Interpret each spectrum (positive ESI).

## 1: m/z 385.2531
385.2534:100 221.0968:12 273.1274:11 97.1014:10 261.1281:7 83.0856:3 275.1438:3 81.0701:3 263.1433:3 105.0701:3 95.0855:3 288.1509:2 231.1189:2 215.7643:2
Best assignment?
Tentative formulas, best first: C28H33O+ 0.85. Under C28H33O+: peaks explained: 275.1438 C20H19O+, 273.1274 C20H17O+, 263.1433 C19H19O+, 261.1281 C19H17O+, 221.0968 C16H13O+, 105.0701 C8H9+, 97.1014 C7H13+, 95.0855 C7H11+, 83.0856 C6H11+, 81.0701 C6H9+. Elutes at 11.7 min.

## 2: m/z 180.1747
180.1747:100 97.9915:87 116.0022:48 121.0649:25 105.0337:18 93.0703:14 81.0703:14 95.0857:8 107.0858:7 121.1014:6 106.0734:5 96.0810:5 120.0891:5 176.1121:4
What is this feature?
Ion formula C12H22N+; adduct and structure open. A better scan would help confirm this. Elutes at 9.2 min.

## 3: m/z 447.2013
447.2041:100[precursor] 429.1847:33 105.0700:24[C8H9+] 107.0855:23[C8H11+] 133.1017:22[C10H13+] 383.1867:21[C23H27O5+] 135.0802:21[C9H11O+] 95.0493:21[C6H7O+] 93.0701:21[C7H9+] 109.0649:20[C7H9O+] 81.0702:19[C6H9+] 173.0965:19[C12H13O+] 119.0858:17[C9H11+] 121.0648:17[C8H9O+]
Identity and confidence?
Ion formula probably C24H31O8+. Confidence 0.90. Elutes at 7.4 min.

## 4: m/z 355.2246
199.0732:100[C6H16O5P+] 109.1013:95[C8H13+] 95.0857:62[C7H11+] 83.0858:43[C6H11+] 81.0702:36[C6H9+] 305.2115:32 255.1360:32[C10H24O5P+] 121.1013:31[C9H13+] 151.1484:30[C11H19+] 355.2258:29[precursor] 123.1170:29[C9H15+] 135.1170:27[C10H15+] 101.0963:27[C6H13O+] 149.1327:25[C11H17+]
What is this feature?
Ion C16H36O6P+, likely [M+H]+ of C16H35O6P; structure open. Confidence 0.77. Elutes at 10.4 min.
Possible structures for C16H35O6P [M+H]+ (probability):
  CCCCOCCOP(=O)(OCCCC)OCCOCCCC (in silico), p=0.21
  something else, p=0.79

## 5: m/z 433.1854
433.1867:100[precursor] 415.1696:32 107.0857:19[C8H11+] 397.2069:17 119.0858:16[C9H11+] 157.1007:16[C12H13+] 171.1172:16[C13H15+] 341.1746:16[C21H25O4+] 195.1169:15[C15H15+] 95.0856:15[C7H11+] 369.1700:15[C22H25O5+] 93.0699:15[C7H9+] 105.0702:15[C8H9+] 397.1565:14
Annotation?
Ion C23H29O8+, likely [M+H]+ of C23H28O8; structure open. Confidence 0.82. Elutes at 7.0 min.

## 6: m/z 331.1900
331.1899:100[precursor] 296.2298:64 159.1171:41[C12H15+] 313.1792:41[C20H25O3+] 285.1846:29[C19H25O2+] 278.2194:26 109.1014:25[C8H13+] 271.1693:24[C18H23O2+] 299.1642:22[C19H23O3+] 95.0856:21[C7H11+] 149.1325:20[C11H17+] 81.0701:20[C6H9+] 133.1016:20[C10H13+] 123.0808:20[C8H11O+]
What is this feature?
Ion formula C20H27O4+; adduct and structure open. Confidence 1.00. Elutes at 9.9 min.

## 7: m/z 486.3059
244.1545:100[C12H22NO4+] 486.3075:46[precursor] 123.1170:20[C9H15+] 101.0235:18[C4H5O3+] 145.0499:18[C6H9O4+] 202.1076:8[C9H16NO4+] 81.0702:8[C6H9+] 84.0811:7[C5H10N+] 102.0914:5[C5H12NO+] 187.0961:5[C9H15O4+] 204.1231:4[C9H18NO4+] 270.1687:4 95.0855:3 119.0338:3
Which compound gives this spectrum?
Ion formula probably C25H44NO8+. Confidence 0.73. Elutes at 7.4 min.
Possible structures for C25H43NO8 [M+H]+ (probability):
  CC(C)OC(=O)CCC(=O)OCCN1C(C)(C)CC(OC(=O)CCC(=O)OC(C)C)CC1(C)C (in silico), p=0.11
  something else, p=0.89

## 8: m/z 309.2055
109.1013:100[C8H13+] 291.1954:81[C18H27O3+] 309.2043:42[precursor] 263.2008:36[C17H27O2+] 277.1431:32 121.1012:30[C9H13+] 107.0856:27[C8H11+] 231.1387:27[C15H19O2+] 133.1013:26[C10H13+] 249.1482:25[C15H21O3+] 119.0857:24[C9H11+] 95.0858:23[C7H11+] 111.0807:23[C7H11O+] 217.1227:21
What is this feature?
Ion formula probably C18H29O4+. A better scan would help confirm this. Confidence 0.83. Elutes at 9.2 min.

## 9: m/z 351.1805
351.1794:100[precursor] 109.1015:99[C8H13+] 210.9253:97 333.0354:80 333.1695:64[C19H25O5+] 287.1638:49[C18H23O3+] 273.1485:48[C17H21O3+] 333.2064:46 107.0858:43[C8H11+] 145.1015:43[C11H13+] 319.1534:40[C18H23O5+] 315.1579:39 123.1167:38[C9H15+] 245.1541:38[C16H21O2+]
Best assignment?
Ion C19H27O6+, likely [M+H]+ of C19H26O6; structure open. Confidence 0.88. Elutes at 8.3 min.

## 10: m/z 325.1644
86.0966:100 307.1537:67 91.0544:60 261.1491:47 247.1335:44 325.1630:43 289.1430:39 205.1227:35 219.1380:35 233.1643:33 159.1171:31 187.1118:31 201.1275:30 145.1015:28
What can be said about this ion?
Precursor loses H2O to 307.1537, 2 H2O to 289.1430, CH2O2 + H2O to 261.1491, C6H12O6 to 145.1015. Fragments with one fitting formula: 159.1171 C12H15+, 145.1015 C11H13+, 91.0544 C7H7+, 86.0966 C5H12N+. Elutes at 6.8 min.

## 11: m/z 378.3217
117.0548:100[C5H9O3+] 179.0915:45[C7H15O5+] 85.1014:23[C6H13+] 87.0443:9[C4H7O2+] 89.0598:7 151.0966:7[C6H15O4+] 119.0700:6[C5H11O3+] 361.2958:5[C20H41O5+] 107.0704:4[C4H11O3+] 103.0393:4 147.0657:4
Which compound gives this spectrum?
[M+NH4]+ of C20H40O5; a weak lead is methyl 2-[2-(2-tridecoxyethoxy)ethoxy]acetate, CCCCCCCCCCCCCOCCOCCOCC(=O)OC or something close to it. Confidence 0.54. Elutes at 11.2 min.
Possible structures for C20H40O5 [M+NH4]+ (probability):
  methyl 2-[2-(2-tridecoxyethoxy)ethoxy]acetate, CCCCCCCCCCCCCOCCOCCOCC(=O)OC, p=0.54
  something else, p=0.46

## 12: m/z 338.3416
338.3419:100[precursor] 97.1013:53[C7H13+] 83.0858:41[C6H11+] 321.3157:38[C22H41O+] 95.0857:32[C7H11+] 303.3050:31[C22H39+] 81.0703:29[C6H9+] 306.2508:26 135.1173:25[C10H15+] 111.1170:24[C8H15+] 109.1015:23[C8H13+] 149.1326:19[C11H17+] 128.1438:18[C8H18N+] 123.1170:17[C9H15+]
Best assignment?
Ion C22H44NO+, likely [M+H]+ of C22H43NO; structure open. Confidence 0.96. Elutes at 11.2 min.

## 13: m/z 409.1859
409.1880:100[precursor] 391.1720:51 331.1544:40[C19H23O5+] 119.0857:39[C9H11+] 345.1711:38[C20H25O5+] 373.2057:37 377.1595:36[C20H25O7+] 187.1120:34[C13H15O+] 159.1176:34[C12H15+] 95.0856:30[C7H11+] 121.0651:30[C8H9O+] 107.0858:30[C8H11+] 161.0962:29[C11H13O+] 135.0808:29[C9H11O+]
Which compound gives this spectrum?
Ion formula probably C21H29O8+. Confidence 0.82. Elutes at 7.5 min.

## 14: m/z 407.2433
357.2065:100[C22H29O4+] 301.1794:48[C19H25O3+] 407.2424:43[precursor] 329.2116:30[C21H29O3+] 287.1268:27 95.0856:18[C7H11+] 133.1009:18[C10H13+] 375.2200:18 339.1959:17[C22H27O3+] 135.0803:16[C9H11O+] 81.0702:16[C6H9+] 107.0855:16[C8H11+] 119.0859:16[C9H11+] 121.1010:15[C9H13+]
What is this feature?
Ion C23H35O6+, likely [M+H]+ of C23H34O6; structure open. Confidence 0.88. Elutes at 9.9 min.

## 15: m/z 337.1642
337.1633:100[precursor] 319.1531:88 273.1481:43[C17H21O3+] 235.1328:43[C14H19O3+] 291.1587:38[C17H23O4+] 301.1425:35 259.1331:34[C16H19O3+] 305.1375:33[C17H21O5+] 277.1417:32 245.1534:32[C16H21O2+] 231.1379:31[C15H19O2+] 319.1901:31 151.0755:28[C9H11O2+] 171.1171:28[C13H15+]
What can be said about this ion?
Ion formula C18H25O6+; adduct and structure open. Confidence 1.00. Elutes at 7.4 min.

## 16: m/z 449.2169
123.0809:100[C8H11O+] 119.0858:95[C9H11+] 431.2086:95[C24H31O7+] 95.0860:94[C7H11+] 121.1012:83[C9H13+] 107.0857:79[C8H11+] 145.1014:76[C11H13+] 413.1952:70[C24H29O6+] 109.0649:70[C7H9O+] 417.1529:69 447.3458:68 157.1014:65[C12H13+] 159.1172:65[C12H15+] 159.0809:65[C11H11O+]
Which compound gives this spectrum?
Ion C24H33O8+, likely [M+H]+ of C24H32O8; structure open. Confidence 0.89. Elutes at 7.7 min.
Possible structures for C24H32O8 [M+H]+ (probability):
  Atranone H, CC1=CCC2C(C)(CCC(C)=C3OC(=O)C4C3C1OC4(C)O)OC(=O)C(=O)C2(O)C(C)C, p=0.19
  something else, p=0.81

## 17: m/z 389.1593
149.0235:100[C8H5O3+] 373.1630:71 327.1592:50[C20H23O4+] 355.1545:39 267.1378:38[C18H19O2+] 313.1430:37[C19H21O4+] 373.2084:35 345.1705:34[C20H25O5+] 107.0857:33[C8H11+] 281.1534:31[C19H21O2+] 121.0651:31[C8H9O+] 285.1479:29[C18H21O3+] 355.1911:29 331.1547:28[C19H23O5+]
What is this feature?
Ion formula probably C21H25O7+. Confidence 0.53. Elutes at 6.8 min.

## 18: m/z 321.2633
89.0599:100 219.1384:56 265.1082:37 133.0860:36 109.1013:26[C8H13+] 191.1432:26 95.0856:25[C7H11+] 107.0856:23[C8H11+] 303.1953:23 195.1232:23[C8H19O5+] 303.2321:23 289.1798:23 85.1014:22[C6H13+] 119.0859:21[C9H11+]
Identity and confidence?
Ion C17H37O5+, likely [M+H]+ of C17H36O5; structure open. A better scan would help confirm this. Confidence 0.91. Elutes at 10.0 min.

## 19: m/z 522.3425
522.3440:100[precursor] 110.0967:40[C7H12N+] 434.3257:14[C26H44NO4+] 504.3369:14 95.0494:6[C6H7O+] 93.0700:6[C7H9+] 107.0856:5[C8H11+] 109.0650:5[C7H9O+] 416.3189:5 447.3467:5[C28H47O4+] 147.0810:5[C10H11O+] 486.3199:4 81.0702:4[C6H9+] 161.0963:4[C11H13O+]
Identity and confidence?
Ion C29H48NO7+, likely [M+H]+ of C29H47NO7; structure open. Confidence 0.80. Elutes at 7.0 min.

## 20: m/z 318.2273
255.1581:100 236.1730:95 237.1487:44[C14H21O3+] 269.1749:42[C15H25O4+] 272.2066:36 181.1588:32[C12H21O+] 95.0858:31[C7H11+] 300.2023:28 107.0858:28[C8H11+] 109.1013:27[C8H13+] 268.1993:27 81.0700:26[C6H9+] 121.1014:26[C9H13+] 301.1774:26
Which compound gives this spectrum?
Ion formula probably C16H32NO5+. Confidence 0.56. Elutes at 10.1 min.

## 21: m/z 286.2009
241.2358:100 233.1539:66[C15H21O2+] 269.1749:47[C15H25O4+] 251.1644:42[C15H23O3+] 101.0599:29[C5H9O2+] 197.1326:26[C15H17+] 215.1437:16[C15H19O+] 240.2324:16 111.0442:10[C6H7O2+] 131.0858:10[C10H11+] 187.1481:7[C14H19+] 223.1695:7[C14H23O2+] 121.1014:7[C9H13+] 149.0961:7[C10H13O+]
What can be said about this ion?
Ion C15H28NO4+, likely [M+NH4]+ of C15H24O4; structure open. Confidence 0.84. Elutes at 8.7 min.

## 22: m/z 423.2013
405.1964:100 387.1839:87 359.1873:77[C21H27O5+] 109.0649:65[C7H9O+] 345.1707:65[C20H25O5+] 341.1758:64[C21H25O4+] 229.1228:63[C15H17O2+] 313.1797:62[C20H25O3+] 281.1536:60[C19H21O2+] 119.0858:59[C9H11+] 199.1125:58[C14H15O+] 123.0805:57[C8H11O+] 187.1115:56[C13H15O+] 161.0958:56[C11H13O+]
What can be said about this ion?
Ion formula probably C22H31O8+. Confidence 0.75. Elutes at 6.7 min.

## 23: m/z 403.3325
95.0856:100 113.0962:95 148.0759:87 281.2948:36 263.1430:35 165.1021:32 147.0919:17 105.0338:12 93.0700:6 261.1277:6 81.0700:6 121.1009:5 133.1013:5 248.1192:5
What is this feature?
Tentative formulas, best first: C25H43N2O2+ 0.56. Top candidate: [M+H]+ of C25H42N2O2. Under C25H43N2O2+: fragments: 281.2948 C18H37N2+, 165.1021 C9H13N2O+, 148.0759 C9H10NO+, 147.0919 C9H11N2+, 133.1013 C10H13+, 121.1009 C9H13+, 113.0962 C7H13O+, 105.0338 C7H5O+, 95.0856 C7H11+, 93.0700 C7H9+, 81.0700 C6H9+. Elutes at 11.4 min.

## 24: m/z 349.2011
349.2007:100[precursor] 331.1908:46[C20H27O4+] 313.1794:29[C20H25O3+] 331.1535:26 285.1846:25[C19H25O2+] 119.0857:20[C9H11+] 107.0854:18[C8H11+] 289.1432:18[C17H21O4+] 271.1346:18 271.1675:18 257.1537:18[C17H21O2+] 317.1385:17 243.1382:17[C16H19O2+] 121.1012:17[C9H13+]
What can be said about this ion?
Ion C20H29O5+, likely [M+H]+ of C20H28O5; structure open. Confidence 0.88. Elutes at 8.3 min.

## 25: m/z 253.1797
253.1801:100[precursor] 235.1329:30 133.1014:29[C10H13+] 179.0709:27 193.1224:27[C12H17O2+] 221.1174:26 193.0864:25 175.1121:24[C12H15O+] 107.0857:21[C8H11+] 225.1124:21 147.1170:20[C11H15+] 207.1384:19[C13H19O2+] 119.0857:19[C9H11+] 105.0701:19[C8H9+]
Best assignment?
Ion formula C15H25O3+; adduct and structure open. Confidence 1.00. Elutes at 8.1 min.

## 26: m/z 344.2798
277.1798:100 95.0857:93[C7H11+] 309.2413:89 263.2370:79[C18H31O+] 291.2315:76[C19H31O2+] 91.0544:72[C7H7+] 295.1902:71 149.1327:66[C11H17+] 81.0702:62[C6H9+] 109.1013:56[C8H13+] 135.1169:51[C10H15+] 231.1588:46[C12H23O4+] 249.2215:44[C17H29O+] 121.1013:41[C9H13+]
Which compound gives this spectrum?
Ion C19H38NO4+, likely [M+NH4]+ of C19H34O4; structure open. Confidence 0.94. Elutes at 9.9 min.

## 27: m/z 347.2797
117.0550:100[C5H9O3+] 95.0857:50[C7H11+] 315.2310:48 81.0701:44[C6H9+] 83.0857:42[C6H11+] 89.0600:40 121.1014:23[C9H13+] 177.0729:22 145.1014:20[C11H13+] 85.1016:20[C6H13+] 175.0582:18 97.1011:16[C7H13+] 245.1350:14 123.1170:14[C9H15+]
What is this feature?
Ion formula probably C19H39O5+. Another ion of the same compound would help confirm this. Confidence 0.89. Elutes at 11.2 min.

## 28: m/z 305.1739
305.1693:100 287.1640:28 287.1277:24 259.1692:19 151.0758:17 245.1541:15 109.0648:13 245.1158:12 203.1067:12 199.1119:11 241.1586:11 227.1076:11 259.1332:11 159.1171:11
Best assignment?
Precursor loses H2O to 287.1640, CH2O2 to 259.1692, C2H4O2 to 245.1541, CH2O2 + H2O to 241.1586. Fragments with one fitting formula: 159.1171 C12H15+, 151.0758 C9H11O2+, 109.0648 C7H9O+. Elutes at 7.3 min.

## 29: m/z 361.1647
361.1641:100[precursor] 343.1541:36[C20H23O5+] 315.1586:35[C19H23O4+] 343.1913:23 297.1485:21[C19H21O3+] 269.1536:19[C18H21O2+] 325.1447:15[C20H21O4+] 283.1328:15[C18H19O3+] 255.1384:14[C17H19O2+] 301.1433:14[C18H21O4+] 171.1168:13[C13H15+] 199.1124:13[C14H15O+] 241.1221:12[C16H17O2+] 325.1802:12
What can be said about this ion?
Ion C20H25O6+, likely [M+H]+ of C20H24O6; structure open. Confidence 0.74. Elutes at 7.0 min.

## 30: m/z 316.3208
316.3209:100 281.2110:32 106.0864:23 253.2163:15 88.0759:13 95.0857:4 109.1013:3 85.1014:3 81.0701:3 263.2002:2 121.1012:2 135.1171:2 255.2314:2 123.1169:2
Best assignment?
Ion formula C19H42NO2+; adduct and structure open. Elutes at 9.7 min.

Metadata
Source given for the study: environmental samples
Acquired on: Q-Exactive
Preparation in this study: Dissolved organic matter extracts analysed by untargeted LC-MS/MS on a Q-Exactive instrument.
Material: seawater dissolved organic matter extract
Method: Q-Exactive LC-MS/MS
Title: DOM Scripps Pier - 02162016
Accession: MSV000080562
